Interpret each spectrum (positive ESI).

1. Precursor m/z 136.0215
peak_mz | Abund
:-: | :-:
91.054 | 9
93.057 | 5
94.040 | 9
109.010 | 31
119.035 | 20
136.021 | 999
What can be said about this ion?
Best ion formula, uncertain: C7H6NS+. Retention 1550 s. Energy setting: 40.

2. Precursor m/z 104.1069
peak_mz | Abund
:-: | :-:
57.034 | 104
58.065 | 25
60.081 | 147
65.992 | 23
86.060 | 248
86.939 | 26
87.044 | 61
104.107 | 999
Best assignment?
Ion formula C5H14NO+; adduct and structure open. The spectrum may be mixed. Retention 1552 s. Energy setting: 40.

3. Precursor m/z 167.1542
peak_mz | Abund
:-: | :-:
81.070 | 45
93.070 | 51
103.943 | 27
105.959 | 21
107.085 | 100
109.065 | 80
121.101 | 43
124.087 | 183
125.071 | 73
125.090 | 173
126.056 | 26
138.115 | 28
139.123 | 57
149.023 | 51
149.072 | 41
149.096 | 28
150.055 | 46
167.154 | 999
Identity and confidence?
Best ion formula, uncertain: C10H19N2+. The spectrum may be mixed. Retention 1551 s. Energy setting: 40.

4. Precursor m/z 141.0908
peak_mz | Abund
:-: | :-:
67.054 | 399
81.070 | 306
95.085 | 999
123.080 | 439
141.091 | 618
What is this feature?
Likely formula C8H12O2 ([M+H]+, ion C8H13O2+). Retention 1550 s. Energy setting: 40.
Peak formulas, by exact mass: 67.054 C5H7+ | 81.070 C6H9+ | 95.085 C7H11+ | 123.080 C8H11O+ | 141.091 precursor

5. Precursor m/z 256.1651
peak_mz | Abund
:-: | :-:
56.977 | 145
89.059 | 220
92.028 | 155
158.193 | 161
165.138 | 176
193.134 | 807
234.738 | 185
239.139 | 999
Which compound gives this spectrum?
Likely formula C12H18N2O3 ([M+NH4]+, ion C12H22N3O3+). Retention 1551 s. Energy setting: 40.
Peak formulas, by exact mass: 165.138 C10H17N2+ | 193.134 C11H17N2O+ | 239.139 C12H19N2O3+

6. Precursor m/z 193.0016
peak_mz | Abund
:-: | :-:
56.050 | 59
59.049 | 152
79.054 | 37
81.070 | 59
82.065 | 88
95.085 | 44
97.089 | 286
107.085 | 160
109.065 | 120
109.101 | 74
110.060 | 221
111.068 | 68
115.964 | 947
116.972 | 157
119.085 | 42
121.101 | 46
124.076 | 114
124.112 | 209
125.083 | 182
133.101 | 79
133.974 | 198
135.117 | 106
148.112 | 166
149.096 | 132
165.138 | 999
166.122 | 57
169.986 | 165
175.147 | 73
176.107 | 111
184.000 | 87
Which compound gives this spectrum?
Small ions: 56.050 C3H6N+. The spectrum may be mixed. Retention 1552 s. Energy setting: 40.

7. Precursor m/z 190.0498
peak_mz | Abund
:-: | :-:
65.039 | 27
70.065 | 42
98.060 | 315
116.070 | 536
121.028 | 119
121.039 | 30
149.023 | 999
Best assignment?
Best ion formula, uncertain: C10H8NO3+. The spectrum may be mixed. Retention 1549 s. Energy setting: 40.
Peak formulas, by exact mass: 121.028 C7H5O2+ | 149.023 C8H5O3+

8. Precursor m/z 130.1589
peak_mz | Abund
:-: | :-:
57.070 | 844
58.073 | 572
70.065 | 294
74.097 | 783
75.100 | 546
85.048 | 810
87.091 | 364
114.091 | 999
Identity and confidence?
Ion formula C8H20N+; adduct and structure open. Some main peaks are unassigned, so the spectrum may be mixed. Retention 1551 s. Energy setting: 40.

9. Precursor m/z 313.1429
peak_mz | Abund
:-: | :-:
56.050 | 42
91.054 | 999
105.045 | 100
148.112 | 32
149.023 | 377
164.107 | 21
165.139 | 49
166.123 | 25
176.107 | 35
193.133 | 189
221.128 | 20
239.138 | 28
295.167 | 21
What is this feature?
Small ions: 105.045 C6H5N2+, 91.054 C7H7+. Possible markers: 91.054 (benzyl or tropylium). Retention 1549 s. Energy setting: 40.

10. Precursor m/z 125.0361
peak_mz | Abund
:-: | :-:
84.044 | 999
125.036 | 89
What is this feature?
Best ion formula, uncertain: C5H10KO+. Another ion of the same compound would help confirm this. The spectrum may be mixed. Retention 1552 s. Energy setting: 40.

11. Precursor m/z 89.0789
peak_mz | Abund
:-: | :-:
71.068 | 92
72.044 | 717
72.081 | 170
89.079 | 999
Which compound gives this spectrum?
Likely formula C4H9NO ([M+H]+, ion C4H10NO+). What was isolated is the M+1 isotope of that ion. The spectrum may be mixed. Retention 1550 s. Energy setting: 40.

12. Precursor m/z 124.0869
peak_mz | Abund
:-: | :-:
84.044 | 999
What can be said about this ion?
Best ion formula, uncertain: C6H10N3+. Some main peaks are unassigned, so the spectrum may be mixed. Retention 1550 s. Energy setting: 40.

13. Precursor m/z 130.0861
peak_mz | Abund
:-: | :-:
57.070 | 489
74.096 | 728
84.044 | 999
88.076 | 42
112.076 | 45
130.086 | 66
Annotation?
Likely formula C6H11NO2 ([M+H]+, ion C6H12NO2+). The spectrum may be mixed. Retention 1551 s. Energy setting: 40.
Peak formulas, by exact mass: 57.070 C4H9+ | 74.096 C4H12N+ | 84.044 C4H6NO+ | 88.076 C4H10NO+ | 112.076 C6H10NO+ | 130.086 precursor

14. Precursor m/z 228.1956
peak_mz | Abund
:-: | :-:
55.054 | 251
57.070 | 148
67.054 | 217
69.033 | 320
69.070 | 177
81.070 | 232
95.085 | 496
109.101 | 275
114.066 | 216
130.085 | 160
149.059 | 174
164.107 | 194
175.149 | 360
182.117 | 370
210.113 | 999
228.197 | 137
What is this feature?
Ion formula C13H26NO2+; adduct and structure open. Retention 1552 s. Energy setting: 40.
Peak formulas, by exact mass: 55.054 C4H7+ | 57.070 C4H9+ | 67.054 C5H7+ | 69.033 C4H5O+ | 69.070 C5H9+ | 81.070 C6H9+ | 95.085 C7H11+ | 109.101 C8H13+ | 175.149 C13H19+ | 228.197 precursor

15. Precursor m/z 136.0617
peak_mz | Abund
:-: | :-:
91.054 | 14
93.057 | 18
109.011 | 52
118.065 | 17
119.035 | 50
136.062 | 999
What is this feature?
Ion formula C5H6N5+; adduct and structure open. The spectrum may be mixed. Retention 1550 s. Energy setting: 40.

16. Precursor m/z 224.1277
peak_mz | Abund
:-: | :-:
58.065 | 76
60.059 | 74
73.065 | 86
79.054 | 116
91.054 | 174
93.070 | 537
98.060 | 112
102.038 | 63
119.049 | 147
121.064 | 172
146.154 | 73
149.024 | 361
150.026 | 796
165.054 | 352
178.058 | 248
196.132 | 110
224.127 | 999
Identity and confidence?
Best ion formula, uncertain: C12H18NO3+. Retention 1552 s. Energy setting: 40.
Peak formulas, by exact mass: 58.065 C3H8N+ | 73.065 C4H9O+ | 79.054 C6H7+ | 91.054 C7H7+ | 93.070 C7H9+ | 98.060 C5H8NO+ | 119.049 C8H7O+ | 121.064 C8H9O+ | 165.054 C9H9O3+ | 224.127 precursor

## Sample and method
MS platform: Thermo Q Exactive HF-X Orbitrap
Run type: pooled QC
Method: data-dependent MS/MS, positive mode
Sample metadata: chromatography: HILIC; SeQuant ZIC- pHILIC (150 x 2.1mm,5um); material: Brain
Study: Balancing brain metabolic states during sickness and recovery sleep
